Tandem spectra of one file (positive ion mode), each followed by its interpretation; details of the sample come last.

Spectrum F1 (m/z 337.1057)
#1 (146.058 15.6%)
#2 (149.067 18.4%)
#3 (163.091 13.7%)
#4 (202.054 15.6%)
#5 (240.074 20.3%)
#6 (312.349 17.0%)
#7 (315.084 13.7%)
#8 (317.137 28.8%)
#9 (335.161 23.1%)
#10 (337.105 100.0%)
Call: Best ion formula, uncertain: C18H18NaO5+. This spectrum alone may not be enough to confirm it. Some main peaks are unassigned, so the spectrum may be mixed. RT 242 s.

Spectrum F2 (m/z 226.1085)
#1 (93.055 5.8%) "C3H9O3+"
#2 (106.064 6.2%) "C7H8N+"
#3 (108.046 6.9%) "C6H6NO+"
#4 (120.934 6.0%)
#5 (134.062 28.2%)
#6 (134.105 7.7%)
#7 (161.131 5.3%)
#8 (180.106 13.1%)
#9 (208.097 100.0%) "C11H14NO3+ (loss of H2O)"
#10 (209.100 8.8%)
Call: C11H16NO4+; most likely C11H15NO4 as [M+H]+. No structure assigned. A better scan would help confirm this. RT 254 s.

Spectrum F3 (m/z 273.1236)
#1 (99.858 6.4%)
#2 (131.051 8.4%) "C9H7O+"
#3 (182.094 5.7%)
#4 (208.109 6.5%)
#5 (209.109 40.6%) "C14H13N2+ (loss of CH2O2 + H2O)"
#6 (225.171 5.7%)
#7 (228.124 6.2%)
#8 (255.114 59.4%) "C15H15N2O2+ (loss of H2O)"
#9 (256.118 8.5%)
#10 (273.125 100.0%) "precursor"
Call: C15H17N2O3+; most likely C15H16N2O3 as [M+H]+. No structure assigned. RT 229 s.

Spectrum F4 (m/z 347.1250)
#1 (211.083 15.3%)
#2 (224.134 11.1%)
#3 (235.090 11.5%)
#4 (283.106 17.5%)
#5 (285.091 13.0%)
#6 (311.104 18.8%) "C17H15N2O4+ (loss of 2 H2O)"
#7 (329.114 87.4%) "C17H17N2O5+ (loss of H2O)"
#8 (329.207 11.7%)
#9 (330.125 16.4%)
#10 (347.126 100.0%) "precursor"
Call: Best ion formula, uncertain: C17H19N2O6+. RT 223 s.

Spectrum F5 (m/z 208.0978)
#1 (132.083 5.6%)
#2 (134.058 10.3%)
#3 (134.097 48.1%) "C9H12N+ (loss of C2H2O3)"
#4 (135.066 6.2%)
#5 (135.102 5.6%)
#6 (162.091 100.0%) "C10H12NO+ (loss of CH2O2)"
#7 (163.098 12.7%)
#8 (180.101 36.6%) "C10H14NO2+ (loss of CO)"
#9 (190.084 29.4%)
#10 (208.097 93.2%) "precursor"
Call: C11H14NO3+; most likely C11H13NO3 as [M+H]+. No structure assigned. RT 256 s.

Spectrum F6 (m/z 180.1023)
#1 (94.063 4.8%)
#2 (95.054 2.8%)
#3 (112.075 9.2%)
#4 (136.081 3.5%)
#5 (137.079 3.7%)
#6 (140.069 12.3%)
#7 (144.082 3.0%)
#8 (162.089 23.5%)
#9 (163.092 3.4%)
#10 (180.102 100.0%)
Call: C10H14NO2+; most likely C10H13NO2 as [M+H]+. No structure assigned. RT 247 s.

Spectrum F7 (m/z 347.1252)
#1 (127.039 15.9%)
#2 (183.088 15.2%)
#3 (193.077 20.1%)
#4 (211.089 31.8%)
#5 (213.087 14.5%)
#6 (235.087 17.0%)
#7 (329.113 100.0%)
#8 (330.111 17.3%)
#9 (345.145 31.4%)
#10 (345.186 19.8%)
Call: Neutral losses: H2O to 329.113. RT 224 s.

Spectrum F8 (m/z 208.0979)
#1 (106.063 21.1%)
#2 (108.042 20.2%)
#3 (134.060 65.1%) "C8H8NO+ (loss of C3H6O2)"
#4 (135.063 8.0%)
#5 (152.070 38.7%) "C8H10NO2+ (loss of C3H4O)"
#6 (177.057 14.2%)
#7 (180.064 21.3%)
#8 (180.103 70.0%) "C10H14NO2+ (loss of CO)"
#9 (181.105 5.8%)
#10 (208.098 100.0%) "precursor"
Call: Best ion formula, uncertain: C11H14NO3+. Another ion of the same compound would help confirm this. RT 251 s.

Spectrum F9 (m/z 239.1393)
#1 (119.063 14.7%)
#2 (134.097 11.7%) "C9H12N+"
#3 (135.105 9.3%)
#4 (175.124 33.6%) "C11H15N2+ (loss of CH2O2 + H2O)"
#5 (184.069 10.1%)
#6 (190.065 29.3%)
#7 (221.041 13.3%)
#8 (221.129 96.3%) "C12H17N2O2+ (loss of H2O)"
#9 (222.128 11.5%)
#10 (239.139 100.0%) "precursor"
Call: Best ion formula, uncertain: C12H19N2O3+. RT 223 s.

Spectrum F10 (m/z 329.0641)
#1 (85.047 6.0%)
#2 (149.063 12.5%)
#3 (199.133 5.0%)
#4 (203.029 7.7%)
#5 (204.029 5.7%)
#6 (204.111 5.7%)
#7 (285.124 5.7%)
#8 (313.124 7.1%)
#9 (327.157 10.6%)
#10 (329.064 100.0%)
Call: Best ion formula, uncertain: C15H14NaO7+. Another ion of the same compound would help confirm this. RT 251 s.

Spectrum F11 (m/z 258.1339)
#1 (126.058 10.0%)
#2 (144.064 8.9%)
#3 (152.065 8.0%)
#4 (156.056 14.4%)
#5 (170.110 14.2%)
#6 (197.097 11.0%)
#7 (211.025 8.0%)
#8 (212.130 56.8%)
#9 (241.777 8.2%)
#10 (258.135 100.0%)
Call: Best ion formula, uncertain: C12H20NO5+. RT 227 s.

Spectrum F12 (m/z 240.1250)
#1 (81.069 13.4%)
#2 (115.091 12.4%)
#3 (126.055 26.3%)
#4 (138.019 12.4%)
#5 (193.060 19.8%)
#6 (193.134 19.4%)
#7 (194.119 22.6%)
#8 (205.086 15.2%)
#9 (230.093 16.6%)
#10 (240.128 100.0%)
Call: Neutral losses: CH2O2 to 194.119. RT 232 s.

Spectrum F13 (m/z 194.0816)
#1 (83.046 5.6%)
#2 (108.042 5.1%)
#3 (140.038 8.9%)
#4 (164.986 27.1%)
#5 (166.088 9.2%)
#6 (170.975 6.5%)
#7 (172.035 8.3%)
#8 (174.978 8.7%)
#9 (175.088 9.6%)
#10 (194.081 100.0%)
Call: Composition C10H12NO3+; not identified further. A better scan would help confirm this. RT 223 s.

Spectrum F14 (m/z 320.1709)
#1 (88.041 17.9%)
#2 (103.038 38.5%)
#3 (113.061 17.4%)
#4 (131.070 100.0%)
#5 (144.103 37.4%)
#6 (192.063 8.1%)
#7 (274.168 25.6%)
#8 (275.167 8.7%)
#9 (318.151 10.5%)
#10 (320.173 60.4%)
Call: Small ions: 144.103 C7H14NO2+, 113.061 C6H9O2+, 103.038 C4H7O3+. RT 225 s.

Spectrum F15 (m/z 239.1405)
#1 (99.016 9.0%)
#2 (107.063 8.3%)
#3 (147.058 11.6%)
#4 (164.070 10.0%) "C9H10NO2+ (loss of C3H9NO)"
#5 (175.123 54.2%) "C11H15N2+ (loss of CH2O2 + H2O)"
#6 (180.084 10.3%)
#7 (190.062 28.2%)
#8 (221.128 100.0%) "C12H17N2O2+ (loss of H2O)"
#9 (224.104 10.0%)
#10 (239.139 71.8%) "precursor"
Call: Best ion formula, uncertain: C12H19N2O3+. A better scan would help confirm this. RT 222 s.

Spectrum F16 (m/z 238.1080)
#1 (114.155 3.6%)
#2 (118.066 2.8%)
#3 (120.081 100.0%) "C8H10N+"
#4 (121.083 7.7%)
#5 (149.019 2.6%)
#6 (166.086 17.3%) "C9H12NO2+ (loss of C3H4O2)"
#7 (192.101 75.8%) "C11H14NO2+ (loss of CH2O2)"
#8 (193.108 10.3%)
#9 (220.099 5.1%)
#10 (238.108 52.8%) "precursor"
Call: Tentatively N-lactoyl-phenylalanine, CC(O)C(=O)NC(Cc1ccccc1)C(=O)O (C12H15NO4, [M+H]+). RT 248 s.
Ranked candidates for C12H15NO4 [M+H]+: 59% N-lactoyl-phenylalanine, CC(O)C(=O)NC(Cc1ccccc1)C(=O)O | 7% 3-hydroxypropionyl phenylalanine, O=C(CCO)NC(Cc1ccccc1)C(=O)O | 34% none of these

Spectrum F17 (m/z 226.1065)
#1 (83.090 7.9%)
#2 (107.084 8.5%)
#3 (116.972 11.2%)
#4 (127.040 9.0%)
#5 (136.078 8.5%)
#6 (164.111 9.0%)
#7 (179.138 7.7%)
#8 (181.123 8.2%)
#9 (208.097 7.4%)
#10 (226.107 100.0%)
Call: Best ion formula, uncertain: C11H16NO4+. A better scan would help confirm this. RT 240 s.

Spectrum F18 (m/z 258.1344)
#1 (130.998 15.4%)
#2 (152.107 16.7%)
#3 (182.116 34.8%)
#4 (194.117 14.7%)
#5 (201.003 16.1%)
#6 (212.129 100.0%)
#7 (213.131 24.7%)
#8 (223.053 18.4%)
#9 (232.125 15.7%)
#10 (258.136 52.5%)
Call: Best ion formula, uncertain: C12H20NO5+. RT 251 s.

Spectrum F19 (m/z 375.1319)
#1 (102.053 10.0%)
#2 (216.078 14.4%)
#3 (243.089 65.1%) "C12H11N4O2+"
#4 (244.091 8.7%)
#5 (285.100 8.4%) "C14H13N4O3+ (loss of C3H6O3)"
#6 (357.117 32.2%) "C17H17N4O5+ (loss of H2O)"
#7 (360.162 10.9%)
#8 (373.125 11.4%)
#9 (373.197 8.3%)
#10 (375.133 100.0%) "precursor"
Call: Best ion formula, uncertain: C17H19N4O6+. RT 236 s.
Ranked candidates for C17H18N4O6 [M+H]+: 21% Vitamin B2 aldehyde, Cc1cc2nc3c(=O)[nH]c(=O)nc-3n(CC(O)C(O)C(O)C=O)c2cc1C | 6% 1-(a-ribofuranosyl)-lumichrome, Cc1cc2nc3c(=O)[nH]c(=O)n(C4OC(CO)C(O)C4O)c3nc2cc1C | 4% Cc1cc2nc3c(=O)[nH]c(=O)nc-3n(CC(O)C(O)C(=O)CO)c2cc1C | 4% Cc1cc2nc3c(=O)[nH]c(=O)nc-3n(CC3OC(O)C(O)C3O)c2cc1C | 65% none of these

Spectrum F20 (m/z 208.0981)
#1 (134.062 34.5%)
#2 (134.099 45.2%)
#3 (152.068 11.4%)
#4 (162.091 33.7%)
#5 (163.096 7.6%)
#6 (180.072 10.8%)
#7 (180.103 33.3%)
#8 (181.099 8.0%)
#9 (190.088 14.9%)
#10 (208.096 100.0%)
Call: C11H14NO3+; most likely C11H13NO3 as [M+H]+. No structure assigned. RT 255 s.

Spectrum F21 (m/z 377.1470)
#1 (136.079 11.9%)
#2 (172.088 31.6%) "C10H10N3+"
#3 (198.070 11.2%)
#4 (199.076 11.2%) "C13H11O2+"
#5 (216.076 32.1%) "C11H10N3O2+"
#6 (243.084 37.1%)
#7 (244.085 16.9%)
#8 (329.094 12.5%)
#9 (375.181 17.1%)
#10 (377.146 100.0%) "precursor"
Call: Tentatively Riboflavin, Cc1cc2nc3c(=O)[nH]c(=O)nc-3n(CC(O)C(O)C(O)CO)c2cc1C (C17H20N4O6, [M+H]+). RT 228 s.
Ranked candidates for C17H20N4O6 [M+H]+: 58% Riboflavin, Cc1cc2nc3c(=O)[nH]c(=O)nc-3n(CC(O)C(O)C(O)CO)c2cc1C | 10% Cc1ccc2c(nc3c(=O)[nH]c(=O)nc-3n2CC(O)C(O)C(O)CO)c1C | 32% none of these

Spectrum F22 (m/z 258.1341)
#1 (120.078 18.1%)
#2 (146.060 9.9%) "C9H8NO+"
#3 (164.072 100.0%) "C9H10NO2+ (loss of C3H10O3)"
#4 (166.980 10.1%)
#5 (192.069 15.7%)
#6 (212.129 34.0%) "C11H18NO3+ (loss of CH2O2)"
#7 (230.130 11.3%)
#8 (232.117 13.5%) "C10H18NO5+ (loss of C2H2)"
#9 (240.067 62.8%)
#10 (241.072 10.9%)
Call: Best ion formula, uncertain: C12H20NO5+. RT 252 s.

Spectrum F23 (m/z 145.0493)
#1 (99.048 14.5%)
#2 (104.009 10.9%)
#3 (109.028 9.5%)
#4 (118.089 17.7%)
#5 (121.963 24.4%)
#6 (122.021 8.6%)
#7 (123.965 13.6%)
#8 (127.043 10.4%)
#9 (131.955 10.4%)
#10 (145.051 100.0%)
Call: Composition C6H9O4+; not identified further. RT 224 s.

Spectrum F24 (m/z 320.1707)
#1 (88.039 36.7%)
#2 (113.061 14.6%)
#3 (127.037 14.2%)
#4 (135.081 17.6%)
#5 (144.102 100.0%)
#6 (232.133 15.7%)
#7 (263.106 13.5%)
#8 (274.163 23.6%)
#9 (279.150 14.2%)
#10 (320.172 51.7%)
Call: Small ions: 113.061 C6H9O2+, 88.039 C3H6NO2+. RT 230 s.

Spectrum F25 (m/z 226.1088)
#1 (134.055 7.1%)
#2 (134.096 58.1%) "C9H12N+ (loss of C2H4O4)"
#3 (152.069 9.1%)
#4 (162.091 87.0%) "C10H12NO+ (loss of CH2O2 + H2O)"
#5 (163.095 16.5%)
#6 (164.111 5.6%)
#7 (180.103 30.9%) "C10H14NO2+ (loss of CH2O2)"
#8 (190.088 38.9%) "C11H12NO2+ (loss of 2 H2O)"
#9 (208.100 100.0%)
#10 (209.101 15.7%)
Call: Best ion formula, uncertain: C11H16NO4+. Another ion of the same compound would help confirm this. RT 256 s.

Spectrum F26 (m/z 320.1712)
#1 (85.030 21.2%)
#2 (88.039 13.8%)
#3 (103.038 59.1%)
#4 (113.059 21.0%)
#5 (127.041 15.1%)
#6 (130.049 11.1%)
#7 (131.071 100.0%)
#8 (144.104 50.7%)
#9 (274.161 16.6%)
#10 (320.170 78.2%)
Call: Small ions: 103.038 C4H7O3+, 88.039 C3H6NO2+, 85.030 C4H5O2+. RT 226 s.

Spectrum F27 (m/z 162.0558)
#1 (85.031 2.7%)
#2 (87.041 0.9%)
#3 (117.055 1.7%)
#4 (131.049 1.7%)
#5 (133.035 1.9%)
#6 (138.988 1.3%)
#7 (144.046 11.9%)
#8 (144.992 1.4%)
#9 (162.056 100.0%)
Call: Composition C9H8NO2+; not identified further. A better scan would help confirm this. RT 227 s.

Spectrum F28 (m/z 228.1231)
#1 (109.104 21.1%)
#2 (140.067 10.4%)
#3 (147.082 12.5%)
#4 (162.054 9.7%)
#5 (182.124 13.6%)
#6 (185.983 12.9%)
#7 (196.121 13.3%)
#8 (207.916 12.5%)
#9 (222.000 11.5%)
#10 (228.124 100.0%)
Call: Best ion formula, uncertain: C11H18NO4+. RT 245 s.

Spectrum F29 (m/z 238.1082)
#1 (120.081 100.0%) "C8H10N+"
#2 (121.082 6.9%)
#3 (126.058 5.2%)
#4 (166.087 26.7%) "C9H12NO2+ (loss of C3H4O2)"
#5 (192.102 71.6%) "C11H14NO2+ (loss of CH2O2)"
#6 (193.105 7.2%)
#7 (215.043 5.1%)
#8 (218.037 4.8%)
#9 (220.099 7.8%) "C12H14NO3+ (loss of H2O)"
#10 (238.109 37.8%) "precursor"
Call: Tentatively N-lactoyl-phenylalanine, CC(O)C(=O)NC(Cc1ccccc1)C(=O)O (C12H15NO4, [M+H]+). Likely class: Carboxylic acids and derivatives. RT 250 s.
Ranked candidates for C12H15NO4 [M+H]+: 58% N-lactoyl-phenylalanine, CC(O)C(=O)NC(Cc1ccccc1)C(=O)O | 7% 3-hydroxypropionyl phenylalanine, O=C(CCO)NC(Cc1ccccc1)C(=O)O | 35% none of these

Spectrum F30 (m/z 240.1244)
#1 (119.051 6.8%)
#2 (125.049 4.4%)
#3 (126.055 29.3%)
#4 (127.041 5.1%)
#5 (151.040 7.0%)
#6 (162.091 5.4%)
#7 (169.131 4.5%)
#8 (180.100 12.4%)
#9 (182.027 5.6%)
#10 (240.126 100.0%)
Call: No annotation. RT 236 s.

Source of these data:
Source: Mus musculus
Acquired on: Bruker impact HD (Q-TOF)
Preparation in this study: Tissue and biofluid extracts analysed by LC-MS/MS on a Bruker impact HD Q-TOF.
Time: embryonic day 17.5
Treatment: poly(I:C) (maternal immune stimulation)
Material: maternal liver
Study: Maternal and fetal metabolites during MIA (mouse) E17.5
Tags: Microbiome, pregnancy, fetomaternal
